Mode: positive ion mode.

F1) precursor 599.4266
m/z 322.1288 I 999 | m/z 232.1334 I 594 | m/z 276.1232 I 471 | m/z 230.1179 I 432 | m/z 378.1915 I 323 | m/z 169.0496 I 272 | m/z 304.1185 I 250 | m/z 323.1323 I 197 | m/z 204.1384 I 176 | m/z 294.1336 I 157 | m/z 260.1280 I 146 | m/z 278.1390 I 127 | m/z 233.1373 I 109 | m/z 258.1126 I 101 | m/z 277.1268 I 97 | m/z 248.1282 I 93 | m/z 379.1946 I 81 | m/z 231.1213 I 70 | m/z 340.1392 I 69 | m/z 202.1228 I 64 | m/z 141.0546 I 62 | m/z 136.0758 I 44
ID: Tentative composition C32H59N2O8+. This ion alone may not settle the call. tR 6.8 min.
Peak formulas, by exact mass: 322.1288 = C16H20NO6+ | 304.1185 = C16H18NO5+ | 294.1336 = C15H20NO5+ | 278.1390 = C15H20NO4+ | 276.1232 = C15H18NO4+ | 260.1280 = C15H18NO3+ | 258.1126 = C15H16NO3+ | 248.1282 = C14H18NO3+ | 232.1334 = C14H18NO2+ | 230.1179 = C14H16NO2+ | 204.1384 = C13H18NO+ | 202.1228 = C13H16NO+ | 169.0496 = C8H9O4+ | 141.0546 = C7H9O3+ | 136.0758 = C8H10NO+

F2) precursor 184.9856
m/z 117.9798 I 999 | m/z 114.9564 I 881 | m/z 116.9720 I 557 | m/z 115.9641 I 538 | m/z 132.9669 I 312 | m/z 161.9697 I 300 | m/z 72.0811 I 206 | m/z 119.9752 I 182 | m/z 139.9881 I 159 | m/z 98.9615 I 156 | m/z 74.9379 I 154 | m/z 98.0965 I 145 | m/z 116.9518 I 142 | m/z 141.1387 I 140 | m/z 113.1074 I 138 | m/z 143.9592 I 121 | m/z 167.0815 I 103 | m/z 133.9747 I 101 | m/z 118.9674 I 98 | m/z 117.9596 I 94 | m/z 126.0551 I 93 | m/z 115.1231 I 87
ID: Likely inorganic or metal-containing ion. A better scan would help confirm this. tR 6.8 min.

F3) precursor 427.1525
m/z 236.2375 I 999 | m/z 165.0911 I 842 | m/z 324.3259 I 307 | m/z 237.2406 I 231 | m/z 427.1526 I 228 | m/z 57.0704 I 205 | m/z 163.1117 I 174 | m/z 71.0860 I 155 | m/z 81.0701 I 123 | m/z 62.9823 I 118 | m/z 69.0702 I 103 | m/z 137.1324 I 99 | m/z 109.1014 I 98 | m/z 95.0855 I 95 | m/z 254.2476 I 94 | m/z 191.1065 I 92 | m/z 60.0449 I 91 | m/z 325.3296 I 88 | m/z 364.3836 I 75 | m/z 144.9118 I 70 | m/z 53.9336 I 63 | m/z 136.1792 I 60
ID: Small ions: 165.0911 C10H13O2+, 163.1117 C11H15O+, 137.1324 C10H17+, 109.1014 C8H13+, 95.0855 C7H11+, 81.0701 C6H9+, 71.0860 C5H11+, 69.0702 C5H9+. No confident formula. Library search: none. tR 6.8 min.

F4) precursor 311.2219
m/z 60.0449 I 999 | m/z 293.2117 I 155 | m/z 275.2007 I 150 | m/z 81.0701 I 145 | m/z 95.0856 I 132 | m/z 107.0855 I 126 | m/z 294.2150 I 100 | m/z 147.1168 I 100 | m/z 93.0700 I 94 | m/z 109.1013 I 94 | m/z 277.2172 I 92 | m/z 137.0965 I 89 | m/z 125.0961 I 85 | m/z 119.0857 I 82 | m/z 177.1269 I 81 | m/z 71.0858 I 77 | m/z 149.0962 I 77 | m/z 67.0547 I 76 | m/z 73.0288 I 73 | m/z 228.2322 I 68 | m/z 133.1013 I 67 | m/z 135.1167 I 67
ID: The ion is C18H31O4+. Much of the strong signal is not assigned to this ion. tR 6.9 min.

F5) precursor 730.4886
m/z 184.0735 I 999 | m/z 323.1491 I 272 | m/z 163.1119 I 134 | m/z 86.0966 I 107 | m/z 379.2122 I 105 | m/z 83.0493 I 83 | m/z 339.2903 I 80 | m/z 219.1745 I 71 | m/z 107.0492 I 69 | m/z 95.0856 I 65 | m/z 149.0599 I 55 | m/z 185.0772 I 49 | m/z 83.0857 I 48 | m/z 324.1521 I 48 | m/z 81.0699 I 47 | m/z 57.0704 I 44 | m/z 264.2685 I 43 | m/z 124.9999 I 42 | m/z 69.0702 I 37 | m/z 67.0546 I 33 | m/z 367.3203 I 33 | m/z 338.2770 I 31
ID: Candidate ion formulas, none certain: C42H68NO9+, score 0.71. Top candidate: [M+H]+ of C42H67NO9. Assuming C42H68NO9+: peaks explained: 379.2122 C21H31O6+, 339.2903 C21H39O3+, 323.1491 C17H23O6+, 264.2685 C18H34N+, 219.1745 C15H23O+, 163.1119 C11H15O+, 149.0599 C9H9O2+, 107.0492 C7H7O+, 95.0856 C7H11+, 86.0966 C5H12N+, 83.0857 C6H11+, 83.0493 C5H7O+, 81.0699 C6H9+, 57.0704 C4H9+. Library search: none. tR 6.9 min.

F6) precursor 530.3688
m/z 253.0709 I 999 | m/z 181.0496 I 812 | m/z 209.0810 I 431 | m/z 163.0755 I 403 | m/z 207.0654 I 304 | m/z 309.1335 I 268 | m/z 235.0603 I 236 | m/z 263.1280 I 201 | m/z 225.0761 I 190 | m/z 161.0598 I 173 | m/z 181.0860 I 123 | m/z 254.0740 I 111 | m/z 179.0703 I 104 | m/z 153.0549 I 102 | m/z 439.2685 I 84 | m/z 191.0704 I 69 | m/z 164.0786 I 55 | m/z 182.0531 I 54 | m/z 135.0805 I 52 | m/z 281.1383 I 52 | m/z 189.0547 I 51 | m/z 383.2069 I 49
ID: Likely formula C28H48O8 ([M+NH4]+, ion C28H52NO8+). tR 6.9 min.
Peak formulas, by exact mass: 281.1383 = C15H21O5+ | 263.1280 = C15H19O4+ | 253.0709 = C12H13O6+ | 235.0603 = C12H11O5+ | 225.0761 = C11H13O5+ | 209.0810 = C11H13O4+ | 207.0654 = C11H11O4+ | 191.0704 = C11H11O3+ | 189.0547 = C11H9O3+ | 181.0860 = C10H13O3+ | 181.0496 = C9H9O4+ | 179.0703 = C10H11O3+ | 163.0755 = C10H11O2+ | 161.0598 = C10H9O2+ | 153.0549 = C8H9O3+ | 135.0805 = C9H11O+

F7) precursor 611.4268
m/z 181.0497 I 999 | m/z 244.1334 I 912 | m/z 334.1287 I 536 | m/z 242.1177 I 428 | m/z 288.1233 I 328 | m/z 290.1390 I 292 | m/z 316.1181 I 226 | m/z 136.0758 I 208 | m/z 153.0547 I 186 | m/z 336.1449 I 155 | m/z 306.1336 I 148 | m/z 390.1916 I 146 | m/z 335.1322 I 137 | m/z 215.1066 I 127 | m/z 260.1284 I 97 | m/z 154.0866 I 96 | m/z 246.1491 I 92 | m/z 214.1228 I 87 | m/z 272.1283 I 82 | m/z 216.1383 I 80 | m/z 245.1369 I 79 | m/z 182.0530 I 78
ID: Small ions: 154.0866 C8H12NO2+, 153.0547 C8H9O3+, 136.0758 C8H10NO+. No confident formula. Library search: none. tR 6.9 min.

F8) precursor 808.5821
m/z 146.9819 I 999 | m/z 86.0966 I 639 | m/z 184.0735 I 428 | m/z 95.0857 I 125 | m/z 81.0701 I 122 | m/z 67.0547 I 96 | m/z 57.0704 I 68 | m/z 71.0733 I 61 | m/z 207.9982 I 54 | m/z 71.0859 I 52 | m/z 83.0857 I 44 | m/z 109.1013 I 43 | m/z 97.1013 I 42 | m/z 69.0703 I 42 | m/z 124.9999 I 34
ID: Tentative composition C44H84NNaO8P+. tR 6.9 min.
Peak formulas, by exact mass: 207.9982 = C3H8NNaO6P+ | 146.9819 = C2H5NaO4P+ | 109.1013 = C8H13+ | 97.1013 = C7H13+ | 95.0857 = C7H11+ | 86.0966 = C5H12N+ | 83.0857 = C6H11+ | 81.0701 = C6H9+ | 71.0859 = C5H11+ | 69.0703 = C5H9+ | 67.0547 = C5H7+ | 57.0704 = C4H9+

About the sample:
Source: Homo sapiens
MS platform: Q Exactive
This injection: material: human milk
